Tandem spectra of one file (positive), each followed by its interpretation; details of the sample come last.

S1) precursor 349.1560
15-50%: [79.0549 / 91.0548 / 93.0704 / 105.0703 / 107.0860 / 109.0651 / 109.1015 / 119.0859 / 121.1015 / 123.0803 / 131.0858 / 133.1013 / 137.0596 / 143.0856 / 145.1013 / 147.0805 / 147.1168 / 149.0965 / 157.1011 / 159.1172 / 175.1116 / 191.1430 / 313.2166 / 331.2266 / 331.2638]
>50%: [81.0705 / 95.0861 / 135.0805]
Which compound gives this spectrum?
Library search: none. Formula candidates: C19H26O4P+ 0.22. Small ions: 159.1172 C12H15+, 157.1011 C12H13+, 149.0965 C10H13O+, 147.1168 C11H15+, 145.1013 C11H13+, 143.0856 C11H11+, 135.0805 C9H11O+, 133.1013 C10H13+, 131.0858 C10H11+, 123.0803 C8H11O+, 121.1015 C9H13+, 119.0859 C9H11+, 109.1015 C8H13+, 109.0651 C7H9O+, 107.0860 C8H11+, 105.0703 C8H9+, 95.0861 C7H11+, 93.0704 C7H9+, 91.0548 C7H7+, 81.0705 C6H9+. Commonly read as 91.0548 (benzyl or tropylium), though other structures fit. tR 606 s.

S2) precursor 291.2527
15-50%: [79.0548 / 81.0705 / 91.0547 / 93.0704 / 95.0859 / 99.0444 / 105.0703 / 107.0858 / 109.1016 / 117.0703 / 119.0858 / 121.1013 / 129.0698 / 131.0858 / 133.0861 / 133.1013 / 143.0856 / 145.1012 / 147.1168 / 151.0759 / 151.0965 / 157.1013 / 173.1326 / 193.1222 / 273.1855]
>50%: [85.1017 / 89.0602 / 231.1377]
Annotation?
Tentative composition C16H35O4+. tR 607 s.
Fragment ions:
- m/z 79.0548 C6H7+
- m/z 81.0705 C6H9+
- m/z 85.1017 C6H13+
- m/z 91.0547 C7H7+
- m/z 93.0704 C7H9+
- m/z 95.0859 C7H11+
- m/z 99.0444 C5H7O2+
- m/z 105.0703 C8H9+
- m/z 107.0858 C8H11+
- m/z 109.1016 C8H13+
- m/z 119.0858 C9H11+
- m/z 121.1013 C9H13+
- m/z 133.1013 C10H13+
- m/z 147.1168 C11H15+
- m/z 151.0965 C6H15O4+
Possible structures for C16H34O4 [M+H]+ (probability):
- 2-[2-(2-decoxyethoxy)ethoxy]ethanol, CCCCCCCCCCOCCOCCOCCO 12%
- 5-(2-hydroxybutyl)-5-(3-hydroxypropyl)nonane-3,6-diol, CCCC(O)C(CCCO)(CC(O)CC)CC(O)CC 3%
- not listed 85%

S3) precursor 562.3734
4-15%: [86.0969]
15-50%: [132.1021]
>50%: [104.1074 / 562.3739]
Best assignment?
Tentative composition C32H52NO7+. tR 608 s.
Fragment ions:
- m/z 86.0969 C5H12N+
- m/z 104.1074 C5H14NO+
- m/z 132.1021 C6H14NO2+
- m/z 562.3739 C32H52NO7+ (precursor)

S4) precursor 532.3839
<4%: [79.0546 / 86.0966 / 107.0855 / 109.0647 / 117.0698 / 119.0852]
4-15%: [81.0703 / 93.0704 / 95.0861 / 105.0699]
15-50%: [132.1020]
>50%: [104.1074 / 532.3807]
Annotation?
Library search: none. Formula candidates: C28H54NO8+ 0.84. Under C28H54NO8+: fragments: 105.0699 C8H9+, 95.0861 C7H11+, 93.0704 C7H9+, 81.0703 C6H9+. tR 609 s.

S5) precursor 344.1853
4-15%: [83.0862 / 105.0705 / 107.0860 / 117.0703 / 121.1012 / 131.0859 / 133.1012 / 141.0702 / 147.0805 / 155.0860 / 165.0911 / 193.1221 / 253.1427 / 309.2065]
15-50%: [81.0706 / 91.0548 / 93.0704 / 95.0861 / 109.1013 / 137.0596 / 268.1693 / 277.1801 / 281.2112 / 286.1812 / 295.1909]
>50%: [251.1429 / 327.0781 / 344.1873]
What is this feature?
Tentative composition C20H26NO4+. This scan alone may not settle the call. tR 611 s.
Fragment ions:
- m/z 81.0706 C6H9+
- m/z 83.0862 C6H11+
- m/z 91.0548 C7H7+
- m/z 93.0704 C7H9+
- m/z 95.0861 C7H11+
- m/z 105.0705 C8H9+
- m/z 107.0860 C8H11+
- m/z 109.1013 C8H13+
- m/z 117.0703 C9H9+
- m/z 121.1012 C9H13+
- m/z 131.0859 C10H11+
- m/z 133.1012 C10H13+
- m/z 137.0596 C8H9O2+
- m/z 141.0702 C11H9+
- m/z 147.0805 C10H11O+
- m/z 155.0860 C12H11+
- m/z 165.0911 C10H13O2+
- m/z 193.1221 C12H17O2+
- m/z 251.1429 C18H19O+ loss of C2H7NO3
- m/z 268.1693 C18H22NO+ loss of C2H4O3
- m/z 277.1801 C17H25O3+ loss of C3HNO
- m/z 286.1812 C18H24NO2+ loss of C2H2O2
- m/z 344.1873 C20H26NO4+ (precursor)

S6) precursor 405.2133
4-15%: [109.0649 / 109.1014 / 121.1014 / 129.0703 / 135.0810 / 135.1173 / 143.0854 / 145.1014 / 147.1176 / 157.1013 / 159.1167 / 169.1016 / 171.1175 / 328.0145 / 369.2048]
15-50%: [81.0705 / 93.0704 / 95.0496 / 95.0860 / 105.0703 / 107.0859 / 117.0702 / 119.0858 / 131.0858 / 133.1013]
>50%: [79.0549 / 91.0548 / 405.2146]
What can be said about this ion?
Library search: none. Formula: undetermined. Small ions: 171.1175 C13H15+, 169.1016 C13H13+, 159.1167 C12H15+, 157.1013 C12H13+, 145.1014 C11H13+, 143.0854 C11H11+, 135.1173 C10H15+, 135.0810 C9H11O+, 133.1013 C10H13+, 131.0858 C10H11+, 129.0703 C10H9+, 121.1014 C9H13+, 119.0858 C9H11+, 117.0702 C9H9+, 109.1014 C8H13+, 109.0649 C7H9O+, 107.0859 C8H11+, 105.0703 C8H9+, 95.0860 C7H11+, 95.0496 C6H7O+, 93.0704 C7H9+, 91.0548 C7H7+, 81.0705 C6H9+. Commonly read as 91.0548 (benzyl or tropylium), though other structures fit. tR 612 s.

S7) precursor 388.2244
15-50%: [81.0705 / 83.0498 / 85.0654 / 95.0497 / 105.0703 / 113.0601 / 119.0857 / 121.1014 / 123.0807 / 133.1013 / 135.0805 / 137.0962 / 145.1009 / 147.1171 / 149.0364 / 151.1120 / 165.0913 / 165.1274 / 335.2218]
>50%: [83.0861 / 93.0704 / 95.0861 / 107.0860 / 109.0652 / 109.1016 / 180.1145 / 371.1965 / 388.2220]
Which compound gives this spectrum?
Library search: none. Formula candidates: C24H31NNaO2+ 0.09. Small ions: 165.1274 C11H17O+, 165.0913 C10H13O2+, 151.1120 C10H15O+, 147.1171 C11H15+, 145.1009 C11H13+, 137.0962 C9H13O+, 135.0805 C9H11O+, 133.1013 C10H13+, 123.0807 C8H11O+, 121.1014 C9H13+, 119.0857 C9H11+, 113.0601 C6H9O2+, 109.1016 C8H13+, 109.0652 C7H9O+, 107.0860 C8H11+, 105.0703 C8H9+, 95.0861 C7H11+, 95.0497 C6H7O+, 93.0704 C7H9+, 85.0654 C5H9O+, 83.0861 C6H11+, 83.0498 C5H7O+, 81.0705 C6H9+. tR 619 s.

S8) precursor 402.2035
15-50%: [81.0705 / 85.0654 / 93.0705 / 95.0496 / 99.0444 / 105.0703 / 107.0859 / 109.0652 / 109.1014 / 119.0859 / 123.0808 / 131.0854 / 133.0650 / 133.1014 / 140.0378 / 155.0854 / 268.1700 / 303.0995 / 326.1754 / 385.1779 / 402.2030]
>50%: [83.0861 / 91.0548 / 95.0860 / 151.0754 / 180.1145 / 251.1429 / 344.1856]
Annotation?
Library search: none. Formula: undetermined. Neutral losses: NH3 to 385.1779. Small ions: 155.0854 C12H11+, 133.1014 C10H13+, 131.0854 C10H11+, 123.0808 C8H11O+, 119.0859 C9H11+, 109.1014 C8H13+, 109.0652 C7H9O+, 107.0859 C8H11+, 105.0703 C8H9+, 99.0444 C5H7O2+, 95.0860 C7H11+, 95.0496 C6H7O+, 93.0705 C7H9+, 91.0548 C7H7+, 85.0654 C5H9O+, 83.0861 C6H11+, 81.0705 C6H9+. Commonly read as 91.0548 (benzyl or tropylium), though other structures fit. tR 620 s.

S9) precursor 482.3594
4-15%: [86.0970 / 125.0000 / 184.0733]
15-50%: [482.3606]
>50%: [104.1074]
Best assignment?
Probably LPC O-16:0, C24H52NO6P, as [M+H]+. tR 621 s.
Fragment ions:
- m/z 86.0970 C5H12N+
- m/z 104.1074 C5H14NO+
- m/z 125.0000 C2H6O4P+
- m/z 184.0733 C5H15NO4P+
- m/z 482.3606 C24H53NO6P+ (precursor)

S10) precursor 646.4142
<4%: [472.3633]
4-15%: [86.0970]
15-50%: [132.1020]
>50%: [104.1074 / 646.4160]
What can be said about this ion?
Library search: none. Formula candidates: C33H60NO11+ 0.26. Small ions: 132.1020 C6H14NO2+, 104.1074 C5H14NO+, 86.0970 C5H12N+. Commonly read as 104.1074 (choline), though other structures fit. tR 622 s.

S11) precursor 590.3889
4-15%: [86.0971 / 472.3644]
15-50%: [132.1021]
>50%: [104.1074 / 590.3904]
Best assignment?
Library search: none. Formula candidates: C30H56NO10+ 0.76. Small ions: 132.1021 C6H14NO2+, 104.1074 C5H14NO+, 86.0971 C5H12N+. Commonly read as 104.1074 (choline), though other structures fit. tR 624 s.

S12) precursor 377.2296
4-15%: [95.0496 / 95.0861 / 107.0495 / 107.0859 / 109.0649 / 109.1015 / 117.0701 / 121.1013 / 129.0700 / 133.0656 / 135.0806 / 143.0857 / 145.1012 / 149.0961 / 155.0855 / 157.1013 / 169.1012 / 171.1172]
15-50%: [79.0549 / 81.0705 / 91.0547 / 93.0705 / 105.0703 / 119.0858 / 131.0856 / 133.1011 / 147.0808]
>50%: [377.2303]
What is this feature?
C20H34NaO5+; most likely C20H34O5 as [M+Na]+. No structure assigned. This ion alone may not settle the call. tR 625 s.
Fragment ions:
- m/z 79.0549 C6H7+
- m/z 81.0705 C6H9+
- m/z 91.0547 C7H7+
- m/z 93.0705 C7H9+
- m/z 95.0496 C6H7O+
- m/z 95.0861 C7H11+
- m/z 105.0703 C8H9+
- m/z 107.0495 C7H7O+
- m/z 107.0859 C8H11+
- m/z 109.0649 C7H9O+
- m/z 109.1015 C8H13+
- m/z 117.0701 C9H9+
- m/z 119.0858 C9H11+
- m/z 121.1013 C9H13+
- m/z 129.0700 C10H9+
- m/z 131.0856 C10H11+
- m/z 133.0656 C9H9O+
- m/z 133.1011 C10H13+
- m/z 135.0806 C9H11O+
- m/z 143.0857 C11H11+
- m/z 145.1012 C11H13+
- m/z 147.0808 C10H11O+
- m/z 149.0961 C10H13O+
- m/z 155.0855 C12H11+
- m/z 157.1013 C12H13+
- m/z 169.1012 C13H13+
- m/z 171.1172 C13H15+
- m/z 377.2303 C20H34NaO5+ (precursor)

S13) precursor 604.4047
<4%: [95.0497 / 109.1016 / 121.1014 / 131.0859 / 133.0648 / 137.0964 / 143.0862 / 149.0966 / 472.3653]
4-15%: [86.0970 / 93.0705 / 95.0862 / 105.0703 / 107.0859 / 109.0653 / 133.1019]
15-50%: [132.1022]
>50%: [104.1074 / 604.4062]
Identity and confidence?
Tentative composition C31H58NO10+. The call may need more than this one scan. tR 625 s.
Fragment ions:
- m/z 93.0705 C7H9+
- m/z 95.0862 C7H11+
- m/z 105.0703 C8H9+
- m/z 107.0859 C8H11+
- m/z 109.0653 C7H9O+
- m/z 133.1019 C10H13+
- m/z 604.4062 C31H58NO10+ (precursor)

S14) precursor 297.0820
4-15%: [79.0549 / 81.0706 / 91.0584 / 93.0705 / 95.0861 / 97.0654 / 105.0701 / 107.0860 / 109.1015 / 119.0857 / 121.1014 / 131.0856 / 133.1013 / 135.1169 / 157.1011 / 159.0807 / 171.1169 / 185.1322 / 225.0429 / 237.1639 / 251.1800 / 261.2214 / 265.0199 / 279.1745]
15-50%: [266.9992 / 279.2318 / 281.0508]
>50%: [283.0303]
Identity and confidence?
Reads as metal adduct ion. tR 627 s.

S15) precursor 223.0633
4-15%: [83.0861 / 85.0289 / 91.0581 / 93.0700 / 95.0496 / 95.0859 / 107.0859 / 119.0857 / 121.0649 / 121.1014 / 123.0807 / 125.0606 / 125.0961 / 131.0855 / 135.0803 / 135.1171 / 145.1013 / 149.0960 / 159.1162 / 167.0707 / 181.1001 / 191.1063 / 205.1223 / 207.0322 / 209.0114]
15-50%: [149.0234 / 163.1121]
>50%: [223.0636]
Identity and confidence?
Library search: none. Formula: undetermined. Small ions: 135.0803 C9H11O+, 131.0855 C10H11+, 125.0961 C8H13O+, 121.0649 C8H9O+, 119.0857 C9H11+, 107.0859 C8H11+, 95.0859 C7H11+, 95.0496 C6H7O+, 93.0700 C7H9+, 85.0289 C4H5O2+, 83.0861 C6H11+. tR 627 s.

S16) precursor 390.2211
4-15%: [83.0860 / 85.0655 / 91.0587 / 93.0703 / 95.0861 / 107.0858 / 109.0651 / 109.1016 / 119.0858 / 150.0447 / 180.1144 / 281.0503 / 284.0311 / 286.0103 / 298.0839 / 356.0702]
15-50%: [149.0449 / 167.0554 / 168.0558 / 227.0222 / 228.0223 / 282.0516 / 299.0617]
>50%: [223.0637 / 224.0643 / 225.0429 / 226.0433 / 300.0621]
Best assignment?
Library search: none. Formula: undetermined. Small ions: 168.0558 C10H6N3+, 149.0449 C5H9O5+, 109.1016 C8H13+, 109.0651 C7H9O+, 107.0858 C8H11+, 95.0861 C7H11+, 93.0703 C7H9+, 83.0860 C6H11+. tR 629 s.

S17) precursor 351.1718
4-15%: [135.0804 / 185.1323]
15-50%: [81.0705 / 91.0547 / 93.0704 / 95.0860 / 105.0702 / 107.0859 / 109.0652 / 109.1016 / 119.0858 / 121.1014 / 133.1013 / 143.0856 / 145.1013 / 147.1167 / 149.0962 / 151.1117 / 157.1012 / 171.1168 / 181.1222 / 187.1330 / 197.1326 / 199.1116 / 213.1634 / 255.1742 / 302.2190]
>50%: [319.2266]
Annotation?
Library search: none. Formula: undetermined. Small ions: 171.1168 C13H15+, 157.1012 C12H13+, 151.1117 C10H15O+, 149.0962 C10H13O+, 147.1167 C11H15+, 145.1013 C11H13+, 143.0856 C11H11+, 135.0804 C9H11O+, 133.1013 C10H13+, 121.1014 C9H13+, 119.0858 C9H11+, 109.1016 C8H13+, 109.0652 C7H9O+, 107.0859 C8H11+, 105.0702 C8H9+, 95.0860 C7H11+, 93.0704 C7H9+, 91.0547 C7H7+, 81.0705 C6H9+. Commonly read as 91.0547 (benzyl or tropylium), though other structures fit. tR 631 s.

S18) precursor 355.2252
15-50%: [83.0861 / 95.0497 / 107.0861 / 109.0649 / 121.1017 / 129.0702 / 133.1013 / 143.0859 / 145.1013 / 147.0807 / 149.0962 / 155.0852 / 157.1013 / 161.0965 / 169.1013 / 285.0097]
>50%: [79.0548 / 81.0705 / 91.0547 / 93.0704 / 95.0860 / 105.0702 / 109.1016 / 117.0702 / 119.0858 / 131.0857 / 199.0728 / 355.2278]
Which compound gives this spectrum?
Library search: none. Formula candidates: C21H32NaO3+ 0.13. Small ions: 169.1013 C13H13+, 157.1013 C12H13+, 155.0852 C12H11+, 149.0962 C10H13O+, 145.1013 C11H13+, 143.0859 C11H11+, 133.1013 C10H13+, 131.0857 C10H11+, 129.0702 C10H9+, 121.1017 C9H13+, 119.0858 C9H11+, 117.0702 C9H9+, 109.1016 C8H13+, 109.0649 C7H9O+, 107.0861 C8H11+, 105.0702 C8H9+, 95.0860 C7H11+, 95.0497 C6H7O+, 93.0704 C7H9+, 91.0547 C7H7+, 83.0861 C6H11+, 79.0548 C6H7+. Commonly read as 91.0547 (benzyl or tropylium), though other structures fit. tR 632 s.

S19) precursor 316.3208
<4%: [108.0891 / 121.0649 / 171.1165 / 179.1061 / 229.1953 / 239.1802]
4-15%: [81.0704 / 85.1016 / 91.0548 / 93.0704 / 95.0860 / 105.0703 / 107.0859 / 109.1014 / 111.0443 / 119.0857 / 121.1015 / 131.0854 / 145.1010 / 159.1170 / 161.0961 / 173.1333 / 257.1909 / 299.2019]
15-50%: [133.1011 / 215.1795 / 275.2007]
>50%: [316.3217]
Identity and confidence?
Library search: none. Formula: undetermined. Small ions: 111.0443 C6H7O2+, 109.1014 C8H13+, 107.0859 C8H11+, 105.0703 C8H9+, 95.0860 C7H11+, 93.0704 C7H9+, 91.0548 C7H7+, 85.1016 C6H13+, 81.0704 C6H9+. Commonly read as 91.0548 (benzyl or tropylium), though other structures fit. tR 634 s.

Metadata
Source given for the study: environmental samples
Instrument: Q Exactive
Preparation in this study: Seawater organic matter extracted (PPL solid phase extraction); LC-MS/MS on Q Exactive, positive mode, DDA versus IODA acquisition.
Method: IODA acquisition, positive mode
Material: seawater dissolved organic matter
Title: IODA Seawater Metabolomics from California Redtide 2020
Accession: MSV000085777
